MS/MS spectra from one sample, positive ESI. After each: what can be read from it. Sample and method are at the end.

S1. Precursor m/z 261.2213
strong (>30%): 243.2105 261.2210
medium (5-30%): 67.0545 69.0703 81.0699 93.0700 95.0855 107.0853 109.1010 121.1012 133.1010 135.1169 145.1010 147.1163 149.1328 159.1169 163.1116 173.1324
Tentatively the lipid FA 18:3 (C18H30O2, [M+H-H2O]+). Elutes at 6.1 min.
Peak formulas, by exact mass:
- 67.0545 C5H7+
- 69.0703 C5H9+
- 81.0699 C6H9+
- 93.0700 C7H9+
- 95.0855 C7H11+
- 107.0853 C8H11+
- 109.1010 C8H13+
- 121.1012 C9H13+
- 133.1010 C10H13+
- 135.1169 C10H15+
- 145.1010 C11H13+
- 147.1163 C11H15+
- 149.1328 C11H17+
- 159.1169 C12H15+
- 163.1116 C11H15O+ loss of C7H14
- 173.1324 C13H17+ loss of C5H12O
- 243.2105 C18H27+ loss of H2O
- 261.2210 C18H29O+ (precursor)

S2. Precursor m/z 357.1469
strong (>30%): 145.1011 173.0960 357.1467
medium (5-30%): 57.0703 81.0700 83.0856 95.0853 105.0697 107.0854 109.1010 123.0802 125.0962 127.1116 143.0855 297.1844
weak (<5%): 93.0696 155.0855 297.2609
Small ions: 155.0855 C12H11+, 145.1011 C11H13+, 143.0855 C11H11+, 127.1116 C8H15O+, 125.0962 C8H13O+, 123.0802 C8H11O+, 109.1010 C8H13+, 107.0854 C8H11+, 105.0697 C8H9+, 95.0853 C7H11+, 93.0696 C7H9+, 83.0856 C6H11+, 81.0700 C6H9+, 57.0703 C4H9+. Elutes at 6.1 min.

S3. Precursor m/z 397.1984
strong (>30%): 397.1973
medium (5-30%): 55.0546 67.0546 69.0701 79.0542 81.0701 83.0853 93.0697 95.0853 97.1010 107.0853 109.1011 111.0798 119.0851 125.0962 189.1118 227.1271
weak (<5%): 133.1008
Tentative composition C22H30NaO5+. Elutes at 6.1 min.
Peak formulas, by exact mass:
- 55.0546 C4H7+
- 67.0546 C5H7+
- 69.0701 C5H9+
- 79.0542 C6H7+
- 81.0701 C6H9+
- 83.0853 C6H11+
- 93.0697 C7H9+
- 95.0853 C7H11+
- 97.1010 C7H13+
- 107.0853 C8H11+
- 109.1011 C8H13+
- 111.0798 C7H11O+
- 119.0851 C9H11+
- 125.0962 C8H13O+
- 133.1008 C10H13+
- 189.1118 C9H17O4+
- 227.1271 C12H19O4+
- 397.1973 C22H30NaO5+ (precursor)

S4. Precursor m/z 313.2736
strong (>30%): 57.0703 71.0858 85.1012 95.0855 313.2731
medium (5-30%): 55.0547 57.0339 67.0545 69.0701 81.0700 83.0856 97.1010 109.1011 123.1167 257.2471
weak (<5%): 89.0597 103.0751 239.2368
Probably MG 16:0, C19H38O4, as [M+H-H2O]+. Elutes at 6.1 min.
Peak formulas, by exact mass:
- 55.0547 C4H7+
- 57.0339 C3H5O+
- 57.0703 C4H9+
- 67.0545 C5H7+
- 69.0701 C5H9+
- 71.0858 C5H11+
- 81.0700 C6H9+
- 83.0856 C6H11+
- 85.1012 C6H13+
- 95.0855 C7H11+
- 97.1010 C7H13+
- 103.0751 C5H11O2+
- 109.1011 C8H13+
- 123.1167 C9H15+
- 239.2368 C16H31O+ loss of C3H6O2
- 257.2471 C16H33O2+ loss of C3H4O
- 313.2731 C19H37O3+ (precursor)

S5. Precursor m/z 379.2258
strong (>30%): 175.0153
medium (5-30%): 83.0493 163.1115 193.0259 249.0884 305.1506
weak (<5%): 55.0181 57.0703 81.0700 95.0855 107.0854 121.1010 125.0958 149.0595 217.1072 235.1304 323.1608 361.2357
Small ions: 163.1115 C11H15O+, 83.0493 C5H7O+. Elutes at 6.2 min.

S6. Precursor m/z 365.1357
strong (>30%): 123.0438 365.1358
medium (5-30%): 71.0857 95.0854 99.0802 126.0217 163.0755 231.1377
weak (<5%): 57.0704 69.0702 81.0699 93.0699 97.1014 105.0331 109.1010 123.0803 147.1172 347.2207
Likely formula C20H22O5 ([M+Na]+, ion C20H22NaO5+). Elutes at 6.2 min.
Peak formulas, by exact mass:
- 57.0704 C4H9+
- 69.0702 C5H9+
- 71.0857 C5H11+
- 81.0699 C6H9+
- 93.0699 C7H9+
- 95.0854 C7H11+
- 97.1014 C7H13+
- 99.0802 C6H11O+
- 105.0331 C7H5O+
- 109.1010 C8H13+
- 123.0438 C7H7O2+
- 123.0803 C8H11O+
- 147.1172 C11H15+
- 163.0755 C10H11O2+
- 231.1377 C15H19O2+
- 365.1358 C20H22NaO5+ (precursor)

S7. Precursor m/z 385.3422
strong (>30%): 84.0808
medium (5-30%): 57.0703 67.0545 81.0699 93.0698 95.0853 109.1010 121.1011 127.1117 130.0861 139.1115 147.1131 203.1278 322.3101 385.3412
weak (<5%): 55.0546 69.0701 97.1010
Likely Lys-C16:0, CCCCCCCCCCCCCCCC(=O)NC(CCCCN)C(=O)O or a close isomer (C22H44N2O3, [M+H]+). Elutes at 6.2 min.
Peak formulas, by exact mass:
- 55.0546 C4H7+
- 57.0703 C4H9+
- 67.0545 C5H7+
- 69.0701 C5H9+
- 81.0699 C6H9+
- 84.0808 C5H10N+
- 93.0698 C7H9+
- 95.0853 C7H11+
- 97.1010 C7H13+
- 109.1010 C8H13+
- 121.1011 C9H13+
- 127.1117 C8H15O+
- 130.0861 C6H12NO2+
- 139.1115 C9H15O+
- 147.1131 C6H15N2O2+
- 322.3101 C21H40NO+ loss of CH5NO2
- 385.3412 C22H45N2O3+ (precursor)

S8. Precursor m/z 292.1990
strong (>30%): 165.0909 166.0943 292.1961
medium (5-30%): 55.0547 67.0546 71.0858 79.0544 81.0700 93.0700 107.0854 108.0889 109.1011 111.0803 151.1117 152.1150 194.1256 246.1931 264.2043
Tentative composition C18H27O3+. What was isolated is the M+1 isotope of that ion. Elutes at 6.2 min.

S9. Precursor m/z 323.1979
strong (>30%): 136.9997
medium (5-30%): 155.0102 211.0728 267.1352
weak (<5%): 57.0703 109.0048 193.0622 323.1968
[M+H]+ of C15H31O5P, probably butyl 3-dibutoxyphosphorylpropanoate, CCCCOC(=O)CCP(=O)(OCCCC)OCCCC. Likely class: Organic phosphonic acids and derivatives. Elutes at 6.2 min.
Peak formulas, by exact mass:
- 136.9997 C3H6O4P+
- 155.0102 C3H8O5P+
- 211.0728 C7H16O5P+
- 267.1352 C11H24O5P+ loss of C4H8
- 323.1968 C15H32O5P+ (precursor)
Chance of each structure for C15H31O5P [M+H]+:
- 0.73 butyl 3-dibutoxyphosphorylpropanoate, CCCCOC(=O)CCP(=O)(OCCCC)OCCCC
- 0.27 not listed

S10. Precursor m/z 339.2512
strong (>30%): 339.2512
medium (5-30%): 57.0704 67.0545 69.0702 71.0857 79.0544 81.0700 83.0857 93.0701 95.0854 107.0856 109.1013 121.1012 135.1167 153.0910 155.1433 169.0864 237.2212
Small ions: 155.1433 C10H19O+, 153.0910 C9H13O2+, 135.1167 C10H15+, 121.1012 C9H13+, 109.1013 C8H13+, 107.0856 C8H11+, 95.0854 C7H11+, 93.0701 C7H9+, 83.0857 C6H11+, 81.0700 C6H9+, 79.0544 C6H7+, 71.0857 C5H11+, 69.0702 C5H9+, 67.0545 C5H7+. Elutes at 6.2 min.

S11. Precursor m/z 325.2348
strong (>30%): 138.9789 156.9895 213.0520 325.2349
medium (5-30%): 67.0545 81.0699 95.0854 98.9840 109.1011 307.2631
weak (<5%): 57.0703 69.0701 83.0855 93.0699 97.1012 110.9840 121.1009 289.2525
Tentative composition C17H34NaO4+. Elutes at 6.3 min.

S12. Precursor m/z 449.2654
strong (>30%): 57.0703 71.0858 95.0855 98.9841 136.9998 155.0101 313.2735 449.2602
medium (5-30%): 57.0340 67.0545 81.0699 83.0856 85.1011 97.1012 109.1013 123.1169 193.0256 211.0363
Tentative composition C22H42O7P+. Another ion of the same compound would help confirm this. Elutes at 6.3 min.
Peak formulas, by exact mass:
- 57.0340 C3H5O+
- 57.0703 C4H9+
- 67.0545 C5H7+
- 71.0858 C5H11+
- 81.0699 C6H9+
- 83.0856 C6H11+
- 85.1011 C6H13+
- 95.0855 C7H11+
- 97.1012 C7H13+
- 98.9841 H4O4P+
- 109.1013 C8H13+
- 123.1169 C9H15+
- 136.9998 C3H6O4P+
- 155.0101 C3H8O5P+
- 193.0256 C6H10O5P+
- 211.0363 C6H12O6P+
- 313.2735 C19H37O3+

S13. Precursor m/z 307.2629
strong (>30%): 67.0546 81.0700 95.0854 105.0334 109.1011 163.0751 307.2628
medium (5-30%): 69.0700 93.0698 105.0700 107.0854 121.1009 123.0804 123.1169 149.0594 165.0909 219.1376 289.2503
Composition C20H35O2+; not identified further. Elutes at 6.3 min.
Peak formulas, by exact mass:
- 67.0546 C5H7+
- 69.0700 C5H9+
- 81.0700 C6H9+
- 93.0698 C7H9+
- 95.0854 C7H11+
- 105.0334 C7H5O+
- 105.0700 C8H9+
- 107.0854 C8H11+
- 109.1011 C8H13+
- 121.1009 C9H13+
- 123.0804 C8H11O+
- 123.1169 C9H15+
- 165.0909 C10H13O2+
- 307.2628 C20H35O2+ (precursor)

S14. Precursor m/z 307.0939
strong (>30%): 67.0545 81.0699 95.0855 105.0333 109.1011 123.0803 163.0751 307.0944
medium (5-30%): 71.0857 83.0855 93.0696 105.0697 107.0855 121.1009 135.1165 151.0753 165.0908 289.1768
Likely formula C17H16O4 ([M+Na]+, ion C17H16NaO4+). Elutes at 6.3 min.
Peak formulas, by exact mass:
- 67.0545 C5H7+
- 71.0857 C5H11+
- 81.0699 C6H9+
- 83.0855 C6H11+
- 93.0696 C7H9+
- 95.0855 C7H11+
- 105.0333 C7H5O+
- 105.0697 C8H9+
- 107.0855 C8H11+
- 121.1009 C9H13+
- 123.0803 C8H11O+
- 151.0753 C9H11O2+
- 163.0751 C10H11O2+
- 165.0908 C10H13O2+
- 307.0944 C17H16NaO4+ (precursor)
Chance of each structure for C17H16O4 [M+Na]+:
- 0.47 CC(COC(=O)c1ccccc1)OC(=O)c1ccccc1
- 0.14 3-benzoyloxypropyl benzoate, O=C(OCCCOC(=O)c1ccccc1)c1ccccc1
- 0.39 not listed

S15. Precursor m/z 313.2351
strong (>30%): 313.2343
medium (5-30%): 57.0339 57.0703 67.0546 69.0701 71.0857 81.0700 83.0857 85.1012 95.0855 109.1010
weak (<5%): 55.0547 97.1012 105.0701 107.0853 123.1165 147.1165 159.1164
Likely formula C16H34O4 ([M+Na]+, ion C16H34NaO4+). Another ion of the same compound would help confirm this. Elutes at 6.3 min.
Peak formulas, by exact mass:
- 55.0547 C4H7+
- 57.0339 C3H5O+
- 57.0703 C4H9+
- 67.0546 C5H7+
- 69.0701 C5H9+
- 71.0857 C5H11+
- 81.0700 C6H9+
- 83.0857 C6H11+
- 85.1012 C6H13+
- 95.0855 C7H11+
- 97.1012 C7H13+
- 105.0701 C8H9+
- 107.0853 C8H11+
- 109.1010 C8H13+
- 123.1165 C9H15+
- 147.1165 C11H15+
- 313.2343 C16H34NaO4+ (precursor)

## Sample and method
Source given for the study: environmental samples
Instrument: Q Exactive
This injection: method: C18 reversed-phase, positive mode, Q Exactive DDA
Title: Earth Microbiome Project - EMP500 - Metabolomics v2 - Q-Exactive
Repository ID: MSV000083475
